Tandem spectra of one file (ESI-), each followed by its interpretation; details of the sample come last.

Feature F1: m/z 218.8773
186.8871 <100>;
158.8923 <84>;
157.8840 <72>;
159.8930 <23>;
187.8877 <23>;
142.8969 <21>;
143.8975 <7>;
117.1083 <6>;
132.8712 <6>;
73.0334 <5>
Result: Reads as inorganic or metal-containing ion. Retention 38.7 min. CE 21.5.

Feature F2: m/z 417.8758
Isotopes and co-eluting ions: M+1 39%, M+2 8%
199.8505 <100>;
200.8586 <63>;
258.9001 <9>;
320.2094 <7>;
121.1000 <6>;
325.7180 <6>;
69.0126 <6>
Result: Reads as inorganic or metal-containing ion. Retention 38.7 min. CE 21.5.

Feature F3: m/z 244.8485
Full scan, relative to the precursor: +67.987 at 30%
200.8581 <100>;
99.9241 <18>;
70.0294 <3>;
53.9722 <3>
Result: Reads as inorganic or metal-containing ion. Retention 38.7 min. CE 21.5.

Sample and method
Organism: Solanum lycopersicum
Acquired on: Thermo Q Exactive Plus Orbitrap
This injection: treatment: control (no waterlogging); method: C30 reversed phase, negative mode; extract: isopropanol/chloroform/methanol lipid extraction; strain: Moneymaker; material: roots; chromatography: Reversed phase; Thermo Accucore C30 (150 x 2.1mm,2.6um)
Data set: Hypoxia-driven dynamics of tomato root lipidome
